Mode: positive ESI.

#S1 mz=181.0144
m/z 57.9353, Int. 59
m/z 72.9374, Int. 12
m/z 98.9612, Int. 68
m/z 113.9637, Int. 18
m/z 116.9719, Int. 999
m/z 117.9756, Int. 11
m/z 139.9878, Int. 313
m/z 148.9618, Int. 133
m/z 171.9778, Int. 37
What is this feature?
Reads as inorganic or metal-containing ion. Estimated probability 0.80. Retention time: 210 s.

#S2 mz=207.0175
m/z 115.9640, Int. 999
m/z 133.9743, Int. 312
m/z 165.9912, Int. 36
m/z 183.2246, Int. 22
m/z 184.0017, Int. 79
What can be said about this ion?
Reads as inorganic or metal-containing ion. Estimated probability 0.80. Retention time: 212 s.

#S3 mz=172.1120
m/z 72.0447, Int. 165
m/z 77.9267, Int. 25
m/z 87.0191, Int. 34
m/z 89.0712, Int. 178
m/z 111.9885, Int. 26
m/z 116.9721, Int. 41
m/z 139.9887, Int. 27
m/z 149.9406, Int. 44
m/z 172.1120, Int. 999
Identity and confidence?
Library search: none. Formula: undetermined. Retention time: 216 s.

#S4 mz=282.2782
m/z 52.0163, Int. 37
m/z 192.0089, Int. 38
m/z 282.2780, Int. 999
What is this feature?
Tentative composition C18H36NO+. This scan alone may not settle the call. Retention time: 216 s.

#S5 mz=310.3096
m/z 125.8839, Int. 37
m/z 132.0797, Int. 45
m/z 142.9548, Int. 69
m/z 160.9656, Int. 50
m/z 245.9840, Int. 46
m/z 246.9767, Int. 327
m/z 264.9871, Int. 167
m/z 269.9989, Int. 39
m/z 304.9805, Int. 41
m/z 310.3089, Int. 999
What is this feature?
Composition C20H40NO+; not identified further. May be an in-source fragment. Retention time: 216 s.

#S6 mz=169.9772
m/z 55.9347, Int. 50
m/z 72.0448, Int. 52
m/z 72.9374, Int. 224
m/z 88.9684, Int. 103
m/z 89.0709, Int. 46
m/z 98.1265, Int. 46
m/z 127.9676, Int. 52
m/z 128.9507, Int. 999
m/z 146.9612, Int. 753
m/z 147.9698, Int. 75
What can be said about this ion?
Reads as inorganic or metal-containing ion. Estimated probability 0.80. Retention time: 220 s.

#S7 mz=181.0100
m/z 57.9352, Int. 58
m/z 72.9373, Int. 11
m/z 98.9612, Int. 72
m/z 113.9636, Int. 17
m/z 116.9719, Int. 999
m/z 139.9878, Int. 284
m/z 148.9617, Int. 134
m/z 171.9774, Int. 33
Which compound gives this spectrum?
Reads as inorganic or metal-containing ion. Estimated probability 0.80. Retention time: 221 s.

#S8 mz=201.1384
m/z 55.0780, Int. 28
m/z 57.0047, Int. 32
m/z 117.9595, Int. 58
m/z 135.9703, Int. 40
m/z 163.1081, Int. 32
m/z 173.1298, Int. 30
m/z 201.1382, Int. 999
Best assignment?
Tentative composition C13H17N2+. Retention time: 221 s.

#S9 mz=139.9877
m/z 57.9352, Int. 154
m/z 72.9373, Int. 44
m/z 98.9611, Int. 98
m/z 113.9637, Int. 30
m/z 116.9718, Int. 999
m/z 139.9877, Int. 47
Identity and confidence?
Reads as inorganic or metal-containing ion. Estimated probability 0.80. Retention time: 222 s.

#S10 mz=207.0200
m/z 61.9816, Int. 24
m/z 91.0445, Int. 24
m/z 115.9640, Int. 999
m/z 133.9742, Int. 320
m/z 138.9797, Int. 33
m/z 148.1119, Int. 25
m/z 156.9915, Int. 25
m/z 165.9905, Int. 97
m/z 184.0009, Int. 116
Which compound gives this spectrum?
Reads as inorganic or metal-containing ion. This scan alone may not settle the call. Estimated probability 0.78. Retention time: 223 s.

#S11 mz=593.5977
m/z 124.9344, Int. 67
m/z 261.9926, Int. 69
m/z 309.3249, Int. 298 C20H41N2+
m/z 310.3089, Int. 999 C20H40NO+
m/z 327.3370, Int. 259 C20H43N2O+
What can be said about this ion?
Tentatively CCCCCCCCCCCCCCCCCC(=O)NCCNC(=O)CCCCCCCCCCCCCCCCC or a related isomer (C38H76N2O2, [M+H]+). Estimated probability 0.52. Retention time: 224 s.
Structure candidates for C38H76N2O2 [M+H]+, most likely first: 0.49 CCCCCCCCCCCCCCCCCC(=O)NCCNC(=O)CCCCCCCCCCCCCCCCC; 0.51 none of these

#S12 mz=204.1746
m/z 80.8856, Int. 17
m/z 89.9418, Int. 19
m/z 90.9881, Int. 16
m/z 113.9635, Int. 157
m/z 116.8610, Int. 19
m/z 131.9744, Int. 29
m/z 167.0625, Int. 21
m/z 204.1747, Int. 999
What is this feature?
Tentative composition C14H22N+. This scan alone may not settle the call. Retention time: 226 s.

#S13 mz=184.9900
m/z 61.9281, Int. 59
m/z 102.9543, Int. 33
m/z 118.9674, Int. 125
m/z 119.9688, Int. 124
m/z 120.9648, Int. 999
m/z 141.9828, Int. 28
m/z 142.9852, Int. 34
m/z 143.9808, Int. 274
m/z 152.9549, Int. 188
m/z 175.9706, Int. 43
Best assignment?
Reads as inorganic or metal-containing ion. Estimated probability 0.80. Retention time: 230 s.

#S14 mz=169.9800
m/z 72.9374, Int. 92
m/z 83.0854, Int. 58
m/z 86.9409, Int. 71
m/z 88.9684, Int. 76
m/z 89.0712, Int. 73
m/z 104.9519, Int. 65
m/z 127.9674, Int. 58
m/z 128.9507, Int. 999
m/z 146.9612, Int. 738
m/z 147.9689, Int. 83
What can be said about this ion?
Reads as inorganic or metal-containing ion. Estimated probability 0.80. Retention time: 231 s.

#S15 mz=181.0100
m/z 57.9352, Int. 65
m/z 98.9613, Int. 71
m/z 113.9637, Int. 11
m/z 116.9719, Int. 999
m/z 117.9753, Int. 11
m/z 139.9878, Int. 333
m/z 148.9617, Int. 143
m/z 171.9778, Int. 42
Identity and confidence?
Reads as inorganic or metal-containing ion. Estimated probability 0.80. Retention time: 242 s.

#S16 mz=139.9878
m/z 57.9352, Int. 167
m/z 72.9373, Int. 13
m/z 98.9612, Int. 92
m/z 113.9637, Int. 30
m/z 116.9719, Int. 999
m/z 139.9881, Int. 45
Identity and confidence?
Reads as inorganic or metal-containing ion. Estimated probability 0.80. Retention time: 242 s.

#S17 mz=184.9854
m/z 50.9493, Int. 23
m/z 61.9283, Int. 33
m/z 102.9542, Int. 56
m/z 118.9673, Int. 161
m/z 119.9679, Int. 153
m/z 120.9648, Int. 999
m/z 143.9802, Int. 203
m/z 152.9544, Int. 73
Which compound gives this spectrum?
Reads as inorganic or metal-containing ion. Estimated probability 0.80. Retention time: 251 s.

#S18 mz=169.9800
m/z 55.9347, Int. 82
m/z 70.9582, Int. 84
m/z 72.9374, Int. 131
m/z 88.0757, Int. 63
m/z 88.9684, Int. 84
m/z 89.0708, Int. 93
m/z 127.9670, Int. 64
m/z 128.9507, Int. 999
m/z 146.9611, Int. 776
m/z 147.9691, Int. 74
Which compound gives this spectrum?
Reads as inorganic or metal-containing ion. Estimated probability 0.80. Retention time: 253 s.

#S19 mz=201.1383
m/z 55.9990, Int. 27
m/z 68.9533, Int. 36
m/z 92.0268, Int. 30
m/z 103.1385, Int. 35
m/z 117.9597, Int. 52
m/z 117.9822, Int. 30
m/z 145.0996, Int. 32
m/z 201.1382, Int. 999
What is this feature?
Tentative composition C13H17N2+. Another ion of the same compound would help confirm this. Retention time: 253 s.

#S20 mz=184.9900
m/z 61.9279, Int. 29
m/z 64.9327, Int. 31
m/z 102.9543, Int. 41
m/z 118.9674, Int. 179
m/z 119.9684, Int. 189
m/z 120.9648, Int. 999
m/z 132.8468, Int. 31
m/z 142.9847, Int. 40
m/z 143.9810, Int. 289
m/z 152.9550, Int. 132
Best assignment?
Reads as inorganic or metal-containing ion. Estimated probability 0.80. Retention time: 261 s.

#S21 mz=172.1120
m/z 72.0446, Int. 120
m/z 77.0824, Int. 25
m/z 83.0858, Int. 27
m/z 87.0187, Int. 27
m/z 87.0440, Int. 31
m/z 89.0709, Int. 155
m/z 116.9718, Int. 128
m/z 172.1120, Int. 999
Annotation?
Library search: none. Formula: undetermined. Retention time: 269 s.

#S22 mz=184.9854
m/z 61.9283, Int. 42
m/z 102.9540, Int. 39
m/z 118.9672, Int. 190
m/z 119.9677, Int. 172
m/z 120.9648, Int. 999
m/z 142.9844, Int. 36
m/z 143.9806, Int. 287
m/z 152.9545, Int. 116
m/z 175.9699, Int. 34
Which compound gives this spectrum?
Reads as inorganic or metal-containing ion. Estimated probability 0.80. Retention time: 271 s.

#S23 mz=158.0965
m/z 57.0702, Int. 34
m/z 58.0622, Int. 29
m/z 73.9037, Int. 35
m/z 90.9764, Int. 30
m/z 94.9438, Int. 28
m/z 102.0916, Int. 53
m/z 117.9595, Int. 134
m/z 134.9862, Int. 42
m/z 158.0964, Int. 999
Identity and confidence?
Reads as inorganic or metal-containing ion. This scan alone may not settle the call. Estimated probability 0.78. Retention time: 274 s.

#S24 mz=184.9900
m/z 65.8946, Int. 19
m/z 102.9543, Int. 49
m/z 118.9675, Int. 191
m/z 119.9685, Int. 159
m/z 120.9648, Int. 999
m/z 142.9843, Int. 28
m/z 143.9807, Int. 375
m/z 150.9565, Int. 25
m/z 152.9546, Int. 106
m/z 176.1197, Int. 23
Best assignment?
Reads as inorganic or metal-containing ion. Estimated probability 0.80. Retention time: 282 s.

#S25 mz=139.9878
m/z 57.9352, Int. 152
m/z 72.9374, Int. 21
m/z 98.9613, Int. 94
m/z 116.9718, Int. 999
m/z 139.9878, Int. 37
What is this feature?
Reads as inorganic or metal-containing ion. Estimated probability 0.80. Retention time: 283 s.

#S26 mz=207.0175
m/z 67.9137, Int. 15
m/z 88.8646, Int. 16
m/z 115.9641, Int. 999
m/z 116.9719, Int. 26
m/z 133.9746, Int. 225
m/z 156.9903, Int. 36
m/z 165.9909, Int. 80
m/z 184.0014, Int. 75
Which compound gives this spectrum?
Reads as inorganic or metal-containing ion. Estimated probability 0.80. Retention time: 288 s.

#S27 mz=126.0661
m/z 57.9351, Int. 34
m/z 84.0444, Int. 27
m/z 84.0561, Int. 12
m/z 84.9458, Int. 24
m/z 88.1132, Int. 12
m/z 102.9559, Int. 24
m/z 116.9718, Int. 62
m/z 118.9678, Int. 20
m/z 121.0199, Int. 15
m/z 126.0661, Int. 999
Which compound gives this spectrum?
Tentative composition C5H8N3O+. Retention time: 290 s.

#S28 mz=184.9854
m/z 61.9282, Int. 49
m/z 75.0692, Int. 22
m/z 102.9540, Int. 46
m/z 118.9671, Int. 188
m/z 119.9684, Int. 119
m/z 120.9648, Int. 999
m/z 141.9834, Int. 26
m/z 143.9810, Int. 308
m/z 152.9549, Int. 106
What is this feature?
Reads as inorganic or metal-containing ion. Estimated probability 0.80. Retention time: 292 s.

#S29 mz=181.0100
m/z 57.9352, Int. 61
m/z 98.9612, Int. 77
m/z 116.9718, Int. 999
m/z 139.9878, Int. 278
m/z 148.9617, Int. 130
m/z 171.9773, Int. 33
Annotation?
Reads as inorganic or metal-containing ion. Estimated probability 0.80. Retention time: 293 s.

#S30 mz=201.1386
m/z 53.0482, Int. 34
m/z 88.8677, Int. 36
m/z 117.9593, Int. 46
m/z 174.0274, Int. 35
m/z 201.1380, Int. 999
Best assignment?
Tentative composition C13H17N2+. This scan alone may not settle the call. Retention time: 295 s.

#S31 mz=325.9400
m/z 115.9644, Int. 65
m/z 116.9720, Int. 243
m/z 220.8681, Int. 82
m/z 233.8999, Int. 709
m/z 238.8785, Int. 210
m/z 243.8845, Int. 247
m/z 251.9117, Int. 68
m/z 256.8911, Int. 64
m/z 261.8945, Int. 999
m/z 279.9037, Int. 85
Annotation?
Reads as inorganic or metal-containing ion. Estimated probability 0.80. Retention time: 298 s.

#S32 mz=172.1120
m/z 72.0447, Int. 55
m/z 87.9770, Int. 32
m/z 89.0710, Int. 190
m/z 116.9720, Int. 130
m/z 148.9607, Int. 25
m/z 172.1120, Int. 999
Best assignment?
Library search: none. Formula: undetermined. Retention time: 303 s.

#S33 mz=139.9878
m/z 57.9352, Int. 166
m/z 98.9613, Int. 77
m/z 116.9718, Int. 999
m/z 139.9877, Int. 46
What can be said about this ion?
Reads as inorganic or metal-containing ion. Estimated probability 0.80. Retention time: 303 s.

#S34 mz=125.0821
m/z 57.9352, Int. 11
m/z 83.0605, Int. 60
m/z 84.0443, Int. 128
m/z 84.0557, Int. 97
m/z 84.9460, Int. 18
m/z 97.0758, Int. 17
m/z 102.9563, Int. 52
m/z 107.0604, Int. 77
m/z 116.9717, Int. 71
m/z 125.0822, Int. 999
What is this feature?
Tentative composition C5H9N4+. Retention time: 307 s.

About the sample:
Instrument: Q Exactive
Study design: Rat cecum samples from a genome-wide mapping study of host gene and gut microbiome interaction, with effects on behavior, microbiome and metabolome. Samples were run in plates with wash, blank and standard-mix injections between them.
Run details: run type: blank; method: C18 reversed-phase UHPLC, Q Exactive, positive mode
Project: SEED - Rat Cecum
Accession: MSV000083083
